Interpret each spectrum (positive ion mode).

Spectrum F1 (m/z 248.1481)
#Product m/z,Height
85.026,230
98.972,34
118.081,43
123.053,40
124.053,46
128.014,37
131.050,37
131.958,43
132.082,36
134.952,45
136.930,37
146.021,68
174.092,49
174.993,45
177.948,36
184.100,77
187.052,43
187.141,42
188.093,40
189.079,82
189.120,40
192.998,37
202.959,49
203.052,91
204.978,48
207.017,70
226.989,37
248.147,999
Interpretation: Best ion formula, uncertain: C11H22NO5+. Observed at 0.5 min.

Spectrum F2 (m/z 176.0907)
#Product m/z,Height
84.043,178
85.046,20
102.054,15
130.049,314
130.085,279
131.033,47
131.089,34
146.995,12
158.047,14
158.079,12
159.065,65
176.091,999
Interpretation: Likely Poly(gamma-ethyl L-glutamate), CCOC(=O)CCC(N)C(=O)O (C7H13NO4, [M+H]+). Likely class: Carboxylic acids and derivatives. Observed at 0.4 min.
Annotated peaks: 84.043 = C4H6NO+ loss of C3H8O3 | 102.054 = C4H8NO2+ loss of C3H6O2 | 130.049 = C5H8NO3+ loss of C2H6O | 130.085 = C6H12NO2+ loss of CH2O2 | 131.033 = C5H7O4+ loss of C2H7N | 159.065 = C7H11O4+ loss of NH3 | 176.091 = C7H14NO4+ (precursor)
Structure candidates for C7H13NO4 [M+H]+, most likely first: Poly(gamma-ethyl L-glutamate), CCOC(=O)CCC(N)C(=O)O 0.74 | other 0.26

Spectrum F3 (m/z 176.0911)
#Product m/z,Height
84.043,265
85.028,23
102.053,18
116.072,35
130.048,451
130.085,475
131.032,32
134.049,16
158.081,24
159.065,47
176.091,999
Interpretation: Likely Poly(gamma-ethyl L-glutamate), CCOC(=O)CCC(N)C(=O)O (C7H13NO4, [M+H]+). Likely class: Carboxylic acids and derivatives. Observed at 0.3 min.
Annotated peaks: 84.043 = C4H6NO+ loss of C3H8O3 | 85.028 = C4H5O2+ loss of C3H9NO2 | 130.048 = C5H8NO3+ loss of C2H6O | 130.085 = C6H12NO2+ loss of CH2O2 | 131.032 = C5H7O4+ loss of C2H7N | 158.081 = C7H12NO3+ loss of H2O | 159.065 = C7H11O4+ loss of NH3 | 176.091 = C7H14NO4+ (precursor)
Structure candidates for C7H13NO4 [M+H]+, most likely first: Poly(gamma-ethyl L-glutamate), CCOC(=O)CCC(N)C(=O)O 0.75 | other 0.25

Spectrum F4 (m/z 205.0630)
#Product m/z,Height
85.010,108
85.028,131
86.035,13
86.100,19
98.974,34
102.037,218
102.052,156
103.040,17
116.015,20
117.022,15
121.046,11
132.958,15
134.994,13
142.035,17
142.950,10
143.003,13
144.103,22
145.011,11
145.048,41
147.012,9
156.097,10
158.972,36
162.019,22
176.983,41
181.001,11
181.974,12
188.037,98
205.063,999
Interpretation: Likely formula C7H12N2O3S ([M+H]+, ion C7H13N2O3S+). Likely class: Carboxylic acids and derivatives. Observed at 0.6 min.
Annotated peaks: 85.010 = C4H5S+ loss of C3H8N2O3 | 85.028 = C4H5O2+ loss of C3H8N2OS | 102.037 = C4H8NS+ loss of C3H5NO3 | 116.015 = C4H6NOS+ loss of C3H7NO2 | 188.037 = C7H10NO3S+ loss of NH3 | 205.063 = C7H13N2O3S+ (precursor)
Structure candidates for C7H12N2O3S [M+H]+, most likely first: 2-[(2-methyl-1,3-thiazolidine-4-carbonyl)amino]acetic acid, CC1NC(C(=O)NCC(=O)O)CS1 0.32 | other 0.68

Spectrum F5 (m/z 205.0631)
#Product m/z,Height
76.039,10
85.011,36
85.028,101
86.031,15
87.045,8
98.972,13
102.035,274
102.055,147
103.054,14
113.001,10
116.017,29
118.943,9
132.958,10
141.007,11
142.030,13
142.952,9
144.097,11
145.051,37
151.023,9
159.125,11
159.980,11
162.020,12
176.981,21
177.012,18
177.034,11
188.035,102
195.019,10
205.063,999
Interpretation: Likely formula C7H12N2O3S ([M+H]+, ion C7H13N2O3S+). Likely class: Carboxylic acids and derivatives. Observed at 0.6 min.
Annotated peaks: 85.011 = C4H5S+ loss of C3H8N2O3 | 85.028 = C4H5O2+ loss of C3H8N2OS | 102.035 = C4H8NS+ loss of C3H5NO3 | 102.055 = C4H8NO2+ loss of C3H5NOS | 116.017 = C4H6NOS+ loss of C3H7NO2 | 142.030 = C6H8NOS+ loss of CH5NO2 | 188.035 = C7H10NO3S+ loss of NH3 | 205.063 = C7H13N2O3S+ (precursor)
Structure candidates for C7H12N2O3S [M+H]+, most likely first: 2-[(2-methyl-1,3-thiazolidine-4-carbonyl)amino]acetic acid, CC1NC(C(=O)NCC(=O)O)CS1 0.32 | other 0.68

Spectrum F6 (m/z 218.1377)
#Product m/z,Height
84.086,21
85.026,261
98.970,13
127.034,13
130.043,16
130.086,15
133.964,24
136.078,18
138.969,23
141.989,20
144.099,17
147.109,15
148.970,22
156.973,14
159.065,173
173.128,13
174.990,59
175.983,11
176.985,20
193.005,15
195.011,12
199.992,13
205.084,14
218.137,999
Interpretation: The ion is C10H20NO4+. Observed at 0.4 min.

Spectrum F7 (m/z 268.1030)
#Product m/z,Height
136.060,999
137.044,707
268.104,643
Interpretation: Likely Adenosine, Nc1ncnc2c1ncn2C1OC(CO)C(O)C1O (C10H13N5O4, [M+H]+). Likely class: Purine nucleosides. Observed at 0.4 min.
Annotated peaks: 137.044 = C5H5N4O+ loss of C5H9NO3 | 268.104 = C10H14N5O4+ (precursor)
Structure candidates for C10H13N5O4 [M+H]+, most likely first: Adenosine, Nc1ncnc2c1ncn2C1OC(CO)C(O)C1O 0.80 | other 0.20

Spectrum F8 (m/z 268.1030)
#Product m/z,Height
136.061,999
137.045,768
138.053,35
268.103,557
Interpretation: Likely Adenosine, Nc1ncnc2c1ncn2C1OC(CO)C(O)C1O (C10H13N5O4, [M+H]+). Likely class: Purine nucleosides. Observed at 0.4 min.
Annotated peaks: 136.061 = C5H6N5+ protonated adenine | 137.045 = C5H5N4O+ loss of C5H9NO3 | 268.103 = C10H14N5O4+ (precursor)
Structure candidates for C10H13N5O4 [M+H]+, most likely first: Adenosine, Nc1ncnc2c1ncn2C1OC(CO)C(O)C1O 0.80 | other 0.20

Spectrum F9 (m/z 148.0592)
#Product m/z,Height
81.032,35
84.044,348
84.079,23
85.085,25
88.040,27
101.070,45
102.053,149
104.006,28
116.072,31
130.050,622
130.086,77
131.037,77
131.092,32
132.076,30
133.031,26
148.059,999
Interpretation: Likely glutamic acid, NC(CCC(=O)O)C(=O)O (C5H9NO4, [M+H]+). Likely class: Carboxylic acids and derivatives. A better scan would help confirm this. Observed at 0.5 min.
Annotated peaks: 84.044 = C4H6NO+ loss of CH2O2 + H2O | 102.053 = C4H8NO2+ loss of CH2O2 | 130.050 = C5H8NO3+ loss of H2O | 148.059 = C5H10NO4+ (precursor)
Structure candidates for C5H9NO4 [M+H]+, most likely first: glutamic acid, NC(CCC(=O)O)C(=O)O 0.87 | other 0.13

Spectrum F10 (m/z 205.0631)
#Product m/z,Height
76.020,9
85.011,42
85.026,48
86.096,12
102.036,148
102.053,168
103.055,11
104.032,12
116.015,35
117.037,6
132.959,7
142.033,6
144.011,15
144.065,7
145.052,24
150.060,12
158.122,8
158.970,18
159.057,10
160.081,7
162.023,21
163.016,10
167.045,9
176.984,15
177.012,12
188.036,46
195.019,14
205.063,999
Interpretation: Likely formula C7H12N2O3S ([M+H]+, ion C7H13N2O3S+). Likely class: Carboxylic acids and derivatives. Observed at 0.6 min.
Annotated peaks: 76.020 = C2H6NS+ loss of C5H7NO3 | 85.011 = C4H5S+ loss of C3H8N2O3 | 86.096 = C5H12N+ loss of C2HNO3S | 102.036 = C4H8NS+ loss of C3H5NO3 | 102.053 = C4H8NO2+ loss of C3H5NOS | 116.015 = C4H6NOS+ loss of C3H7NO2 | 144.011 = C5H6NO2S+ loss of C2H7NO | 159.057 = C6H11N2OS+ loss of CH2O2 | 163.016 = C4H7N2O3S+ loss of C3H6 | 188.036 = C7H10NO3S+ loss of NH3 | 205.063 = C7H13N2O3S+ (precursor)
Structure candidates for C7H12N2O3S [M+H]+, most likely first: 2-[(2-methyl-1,3-thiazolidine-4-carbonyl)amino]acetic acid, CC1NC(C(=O)NCC(=O)O)CS1 0.32 | other 0.68

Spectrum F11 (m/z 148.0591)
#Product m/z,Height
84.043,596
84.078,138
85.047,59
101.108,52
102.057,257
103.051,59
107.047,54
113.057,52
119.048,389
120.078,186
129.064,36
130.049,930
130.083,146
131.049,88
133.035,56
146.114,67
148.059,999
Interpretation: Likely glutamic acid, NC(CCC(=O)O)C(=O)O (C5H9NO4, [M+H]+). Likely class: Carboxylic acids and derivatives. A better scan would help confirm this. Observed at 0.5 min.
Annotated peaks: 84.043 = C4H6NO+ loss of CH2O2 + H2O | 130.049 = C5H8NO3+ loss of H2O | 148.059 = C5H10NO4+ (precursor)
Structure candidates for C5H9NO4 [M+H]+, most likely first: glutamic acid, NC(CCC(=O)O)C(=O)O 0.79 | other 0.21

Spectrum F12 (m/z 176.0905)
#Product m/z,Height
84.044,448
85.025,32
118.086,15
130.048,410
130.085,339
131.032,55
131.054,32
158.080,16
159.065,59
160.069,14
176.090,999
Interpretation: Likely Poly(gamma-ethyl L-glutamate), CCOC(=O)CCC(N)C(=O)O (C7H13NO4, [M+H]+). Likely class: Carboxylic acids and derivatives. Observed at 0.4 min.
Annotated peaks: 84.044 = C4H6NO+ loss of C3H8O3 | 130.048 = C5H8NO3+ loss of C2H6O | 130.085 = C6H12NO2+ loss of CH2O2 | 159.065 = C7H11O4+ loss of NH3 | 176.090 = C7H14NO4+ (precursor)
Structure candidates for C7H13NO4 [M+H]+, most likely first: Poly(gamma-ethyl L-glutamate), CCOC(=O)CCC(N)C(=O)O 0.76 | other 0.24

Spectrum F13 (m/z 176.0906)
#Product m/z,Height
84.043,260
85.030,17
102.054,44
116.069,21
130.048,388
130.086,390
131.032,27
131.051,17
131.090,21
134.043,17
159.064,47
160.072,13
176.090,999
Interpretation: Likely Poly(gamma-ethyl L-glutamate), CCOC(=O)CCC(N)C(=O)O (C7H13NO4, [M+H]+). Likely class: Carboxylic acids and derivatives. Observed at 0.4 min.
Annotated peaks: 84.043 = C4H6NO+ loss of C3H8O3 | 102.054 = C4H8NO2+ loss of C3H6O2 | 116.069 = C5H10NO2+ loss of C2H4O2 | 130.048 = C5H8NO3+ loss of C2H6O | 130.086 = C6H12NO2+ loss of CH2O2 | 131.032 = C5H7O4+ loss of C2H7N | 134.043 = C4H8NO4+ loss of C3H6 | 159.064 = C7H11O4+ loss of NH3 | 176.090 = C7H14NO4+ (precursor)
Structure candidates for C7H13NO4 [M+H]+, most likely first: Poly(gamma-ethyl L-glutamate), CCOC(=O)CCC(N)C(=O)O 0.75 | other 0.25

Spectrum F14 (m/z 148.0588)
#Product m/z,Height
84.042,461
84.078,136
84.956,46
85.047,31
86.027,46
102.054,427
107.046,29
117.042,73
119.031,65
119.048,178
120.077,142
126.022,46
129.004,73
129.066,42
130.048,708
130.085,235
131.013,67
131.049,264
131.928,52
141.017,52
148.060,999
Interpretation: Best ion formula, uncertain: C5H10NO4+. A better scan would help confirm this. Observed at 0.5 min.

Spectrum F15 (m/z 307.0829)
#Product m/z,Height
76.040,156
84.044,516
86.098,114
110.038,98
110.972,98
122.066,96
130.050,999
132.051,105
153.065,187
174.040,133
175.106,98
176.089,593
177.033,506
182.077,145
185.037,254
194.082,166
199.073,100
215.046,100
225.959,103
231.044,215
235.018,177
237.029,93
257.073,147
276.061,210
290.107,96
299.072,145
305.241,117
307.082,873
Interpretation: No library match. No confident formula. Small ions: 84.044 C4H6NO+, 76.040 C2H6NO2+. Commonly read as 84.044 (glutamate or glutamine fragment), though other structures fit. Observed at 0.6 min.

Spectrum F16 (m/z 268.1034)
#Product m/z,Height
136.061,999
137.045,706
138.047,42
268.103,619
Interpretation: Likely Adenosine, Nc1ncnc2c1ncn2C1OC(CO)C(O)C1O (C10H13N5O4, [M+H]+). Likely class: Purine nucleosides. Observed at 0.4 min.
Annotated peaks: 136.061 = C5H6N5+ protonated adenine | 137.045 = C5H5N4O+ loss of C5H9NO3 | 268.103 = C10H14N5O4+ (precursor)
Structure candidates for C10H13N5O4 [M+H]+, most likely first: Adenosine, Nc1ncnc2c1ncn2C1OC(CO)C(O)C1O 0.81 | other 0.19

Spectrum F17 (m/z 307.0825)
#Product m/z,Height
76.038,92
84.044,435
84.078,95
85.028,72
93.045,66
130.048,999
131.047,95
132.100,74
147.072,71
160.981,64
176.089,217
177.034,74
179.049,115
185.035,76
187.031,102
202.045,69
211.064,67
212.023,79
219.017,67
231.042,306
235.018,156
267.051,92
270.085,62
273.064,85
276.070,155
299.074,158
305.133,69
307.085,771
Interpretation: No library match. No confident formula. Small ions: 85.028 C4H5O2+, 84.044 C4H6NO+, 76.038 C2H6NO2+. Commonly read as 84.044 (glutamate or glutamine fragment), though other structures fit. Observed at 0.6 min.

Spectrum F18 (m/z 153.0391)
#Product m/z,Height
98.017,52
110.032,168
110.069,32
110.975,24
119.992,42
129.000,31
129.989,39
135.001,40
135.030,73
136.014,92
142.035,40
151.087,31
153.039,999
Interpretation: Likely formula C5H4N4O2 ([M+H]+, ion C5H5N4O2+). Observed at 0.6 min.

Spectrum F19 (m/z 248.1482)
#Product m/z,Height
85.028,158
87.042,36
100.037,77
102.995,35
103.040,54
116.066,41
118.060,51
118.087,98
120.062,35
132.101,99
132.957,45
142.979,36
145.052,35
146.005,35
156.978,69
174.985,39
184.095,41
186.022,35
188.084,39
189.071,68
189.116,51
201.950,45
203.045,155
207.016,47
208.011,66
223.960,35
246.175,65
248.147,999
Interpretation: Best ion formula, uncertain: C11H22NO5+. A better scan would help confirm this. Observed at 0.5 min.

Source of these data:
Species: Mus musculus
Instrument: maXis
Health: autism spectrum disorder model
Study: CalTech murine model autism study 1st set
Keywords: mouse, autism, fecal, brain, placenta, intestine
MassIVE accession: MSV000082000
